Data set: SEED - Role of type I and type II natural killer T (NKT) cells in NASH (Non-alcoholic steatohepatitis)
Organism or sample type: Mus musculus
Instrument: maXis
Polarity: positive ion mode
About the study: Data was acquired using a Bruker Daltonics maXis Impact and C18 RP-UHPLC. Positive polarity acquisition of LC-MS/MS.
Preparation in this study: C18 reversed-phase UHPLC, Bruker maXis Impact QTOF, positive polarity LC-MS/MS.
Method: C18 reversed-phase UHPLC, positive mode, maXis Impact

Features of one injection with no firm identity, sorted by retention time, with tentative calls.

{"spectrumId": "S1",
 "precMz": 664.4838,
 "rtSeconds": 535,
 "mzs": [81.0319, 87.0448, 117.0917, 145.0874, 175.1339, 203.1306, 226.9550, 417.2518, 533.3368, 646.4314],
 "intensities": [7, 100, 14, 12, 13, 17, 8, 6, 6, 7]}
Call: No confident formula. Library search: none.

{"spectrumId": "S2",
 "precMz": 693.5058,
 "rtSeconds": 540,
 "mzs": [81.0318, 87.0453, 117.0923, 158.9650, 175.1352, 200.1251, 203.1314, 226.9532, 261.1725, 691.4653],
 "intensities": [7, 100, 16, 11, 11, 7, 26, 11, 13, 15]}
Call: No confident formula. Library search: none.

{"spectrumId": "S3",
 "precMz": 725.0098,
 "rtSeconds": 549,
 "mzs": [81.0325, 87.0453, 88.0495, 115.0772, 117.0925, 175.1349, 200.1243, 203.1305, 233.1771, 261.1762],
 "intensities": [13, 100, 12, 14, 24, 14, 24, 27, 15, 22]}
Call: No confident formula. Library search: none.

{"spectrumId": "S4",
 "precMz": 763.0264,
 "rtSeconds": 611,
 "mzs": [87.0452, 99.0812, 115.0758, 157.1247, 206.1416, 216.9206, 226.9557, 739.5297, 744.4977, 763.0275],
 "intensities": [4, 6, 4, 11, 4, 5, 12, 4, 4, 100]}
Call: No confident formula. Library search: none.

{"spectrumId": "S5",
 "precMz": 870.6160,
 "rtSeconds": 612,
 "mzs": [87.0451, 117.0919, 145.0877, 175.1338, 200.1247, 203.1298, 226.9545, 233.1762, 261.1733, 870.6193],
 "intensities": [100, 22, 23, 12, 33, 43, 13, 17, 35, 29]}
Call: No confident formula. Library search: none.

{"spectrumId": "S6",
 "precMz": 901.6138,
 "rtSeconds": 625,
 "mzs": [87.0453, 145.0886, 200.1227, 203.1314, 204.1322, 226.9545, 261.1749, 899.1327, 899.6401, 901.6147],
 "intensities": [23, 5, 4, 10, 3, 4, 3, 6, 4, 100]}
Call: No confident formula. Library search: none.

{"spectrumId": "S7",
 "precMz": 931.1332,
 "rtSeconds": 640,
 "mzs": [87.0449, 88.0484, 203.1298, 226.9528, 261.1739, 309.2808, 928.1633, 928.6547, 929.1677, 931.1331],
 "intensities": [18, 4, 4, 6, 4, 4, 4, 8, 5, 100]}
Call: No confident formula. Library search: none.

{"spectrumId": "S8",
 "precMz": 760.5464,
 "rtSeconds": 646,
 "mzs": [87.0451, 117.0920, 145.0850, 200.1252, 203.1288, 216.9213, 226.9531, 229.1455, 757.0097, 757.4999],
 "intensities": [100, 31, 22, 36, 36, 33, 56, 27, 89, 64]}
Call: No confident formula. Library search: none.

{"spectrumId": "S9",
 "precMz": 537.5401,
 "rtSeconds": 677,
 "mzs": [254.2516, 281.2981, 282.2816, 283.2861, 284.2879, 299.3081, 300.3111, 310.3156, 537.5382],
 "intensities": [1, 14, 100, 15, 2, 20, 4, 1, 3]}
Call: Ion formula C34H69N2O2+; adduct and structure open.

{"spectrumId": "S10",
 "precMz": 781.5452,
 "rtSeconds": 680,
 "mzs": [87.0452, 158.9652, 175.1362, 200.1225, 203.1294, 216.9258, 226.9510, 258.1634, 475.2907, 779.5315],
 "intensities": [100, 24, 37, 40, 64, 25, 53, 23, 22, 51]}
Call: No confident formula. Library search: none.

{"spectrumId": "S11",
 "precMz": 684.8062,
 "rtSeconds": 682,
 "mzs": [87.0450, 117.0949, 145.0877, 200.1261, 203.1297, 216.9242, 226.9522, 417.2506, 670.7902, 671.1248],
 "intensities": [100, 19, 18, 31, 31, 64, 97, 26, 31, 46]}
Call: No confident formula. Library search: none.

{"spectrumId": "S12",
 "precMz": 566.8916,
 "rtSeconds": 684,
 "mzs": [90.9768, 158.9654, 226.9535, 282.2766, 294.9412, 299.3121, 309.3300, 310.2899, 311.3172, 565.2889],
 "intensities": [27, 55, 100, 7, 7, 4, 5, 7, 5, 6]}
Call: Likely inorganic or metal-containing ion. (p = 0.80)

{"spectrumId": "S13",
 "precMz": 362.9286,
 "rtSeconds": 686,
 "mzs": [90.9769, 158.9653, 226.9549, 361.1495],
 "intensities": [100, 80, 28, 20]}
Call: Likely inorganic or metal-containing ion. (p = 0.80)

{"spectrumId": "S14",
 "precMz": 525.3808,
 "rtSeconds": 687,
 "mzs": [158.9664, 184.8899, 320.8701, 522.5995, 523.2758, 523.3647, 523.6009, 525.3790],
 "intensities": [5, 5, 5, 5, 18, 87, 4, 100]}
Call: Formula candidates: C30H53O7+ (38% of fragment height). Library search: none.

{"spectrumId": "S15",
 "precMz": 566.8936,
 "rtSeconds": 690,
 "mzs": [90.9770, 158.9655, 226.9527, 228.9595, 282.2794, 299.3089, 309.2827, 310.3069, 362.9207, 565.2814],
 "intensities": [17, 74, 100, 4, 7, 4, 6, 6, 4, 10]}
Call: Likely inorganic or metal-containing ion. (p = 0.80)

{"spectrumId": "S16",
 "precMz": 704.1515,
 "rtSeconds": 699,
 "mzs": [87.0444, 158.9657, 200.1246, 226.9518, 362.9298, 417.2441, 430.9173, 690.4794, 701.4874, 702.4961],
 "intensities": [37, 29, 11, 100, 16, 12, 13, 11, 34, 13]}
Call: No confident formula. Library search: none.

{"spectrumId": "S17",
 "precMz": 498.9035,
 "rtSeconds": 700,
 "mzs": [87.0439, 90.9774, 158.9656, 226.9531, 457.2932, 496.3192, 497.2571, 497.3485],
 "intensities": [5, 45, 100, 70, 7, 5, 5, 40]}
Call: Likely inorganic or metal-containing ion. (p = 0.80)

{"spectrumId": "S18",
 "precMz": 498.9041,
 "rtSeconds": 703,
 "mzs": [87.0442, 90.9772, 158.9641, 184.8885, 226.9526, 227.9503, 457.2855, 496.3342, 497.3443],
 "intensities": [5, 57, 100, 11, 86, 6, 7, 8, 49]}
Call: Likely inorganic or metal-containing ion. (p = 0.80)

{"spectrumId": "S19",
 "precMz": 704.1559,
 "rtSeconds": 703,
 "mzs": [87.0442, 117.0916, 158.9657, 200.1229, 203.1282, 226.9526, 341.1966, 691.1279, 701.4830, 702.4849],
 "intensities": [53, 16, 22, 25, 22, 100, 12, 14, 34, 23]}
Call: No confident formula. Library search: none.

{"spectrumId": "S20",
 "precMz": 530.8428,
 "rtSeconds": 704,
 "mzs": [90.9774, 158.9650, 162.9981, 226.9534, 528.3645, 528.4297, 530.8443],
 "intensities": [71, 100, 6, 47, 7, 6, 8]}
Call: Reads as salt cluster ion (C5H9O12Cl2Na7K+). (p = 0.85)

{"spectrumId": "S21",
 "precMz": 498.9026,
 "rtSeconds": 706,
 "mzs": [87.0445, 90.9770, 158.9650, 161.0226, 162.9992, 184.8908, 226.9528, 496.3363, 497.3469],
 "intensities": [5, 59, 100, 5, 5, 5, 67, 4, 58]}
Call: Likely inorganic or metal-containing ion. (p = 0.80)

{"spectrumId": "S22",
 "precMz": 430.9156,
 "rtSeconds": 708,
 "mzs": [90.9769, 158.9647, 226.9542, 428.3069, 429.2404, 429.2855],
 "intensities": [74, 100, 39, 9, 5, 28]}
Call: Reads as salt cluster ion (C6H6O12Na7+). (p = 0.84)

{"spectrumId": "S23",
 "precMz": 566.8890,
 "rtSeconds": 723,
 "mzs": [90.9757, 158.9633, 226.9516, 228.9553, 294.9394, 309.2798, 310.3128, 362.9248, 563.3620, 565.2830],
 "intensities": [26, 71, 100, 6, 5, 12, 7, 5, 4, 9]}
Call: Likely inorganic or metal-containing ion. (p = 0.80)

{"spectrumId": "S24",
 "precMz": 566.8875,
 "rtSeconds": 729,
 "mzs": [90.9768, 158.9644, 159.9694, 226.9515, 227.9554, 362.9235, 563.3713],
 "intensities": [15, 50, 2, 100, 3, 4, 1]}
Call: Likely inorganic or metal-containing ion. (p = 0.80)

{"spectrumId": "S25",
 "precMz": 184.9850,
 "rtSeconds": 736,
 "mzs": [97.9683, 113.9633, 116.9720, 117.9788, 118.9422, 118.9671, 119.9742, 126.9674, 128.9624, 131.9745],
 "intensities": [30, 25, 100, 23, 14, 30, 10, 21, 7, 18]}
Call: Likely inorganic or metal-containing ion. (p = 0.80)

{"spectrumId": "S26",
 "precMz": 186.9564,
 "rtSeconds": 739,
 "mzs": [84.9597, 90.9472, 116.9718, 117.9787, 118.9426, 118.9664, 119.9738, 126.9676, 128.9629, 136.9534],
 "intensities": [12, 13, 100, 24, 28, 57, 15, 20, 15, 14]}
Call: Likely inorganic or metal-containing ion. (p = 0.80)

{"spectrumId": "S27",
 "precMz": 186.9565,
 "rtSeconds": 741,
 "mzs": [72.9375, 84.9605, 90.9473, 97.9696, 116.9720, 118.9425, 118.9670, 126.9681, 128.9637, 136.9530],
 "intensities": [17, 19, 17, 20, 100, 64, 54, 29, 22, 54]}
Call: Likely inorganic or metal-containing ion. (p = 0.80)

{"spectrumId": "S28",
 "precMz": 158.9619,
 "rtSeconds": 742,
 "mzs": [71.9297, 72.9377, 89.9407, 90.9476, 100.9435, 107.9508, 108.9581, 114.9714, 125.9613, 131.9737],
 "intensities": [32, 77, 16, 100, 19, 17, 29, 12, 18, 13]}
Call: Likely inorganic or metal-containing ion. (p = 0.80)

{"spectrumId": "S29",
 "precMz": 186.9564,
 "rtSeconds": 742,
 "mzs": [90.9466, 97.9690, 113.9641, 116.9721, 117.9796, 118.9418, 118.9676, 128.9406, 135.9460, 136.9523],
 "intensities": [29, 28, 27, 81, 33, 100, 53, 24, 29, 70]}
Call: Likely inorganic or metal-containing ion. (p = 0.80)

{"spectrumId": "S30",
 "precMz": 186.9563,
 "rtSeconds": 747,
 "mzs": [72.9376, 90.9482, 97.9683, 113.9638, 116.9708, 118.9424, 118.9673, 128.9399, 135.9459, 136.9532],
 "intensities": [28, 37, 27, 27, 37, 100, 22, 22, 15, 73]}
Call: Likely inorganic or metal-containing ion. (p = 0.80)

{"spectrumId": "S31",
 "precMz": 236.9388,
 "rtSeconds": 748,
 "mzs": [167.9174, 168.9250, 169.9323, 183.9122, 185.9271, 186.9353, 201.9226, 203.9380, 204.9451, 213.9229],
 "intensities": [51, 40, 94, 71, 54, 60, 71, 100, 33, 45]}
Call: Likely inorganic or metal-containing ion. (p = 0.80)
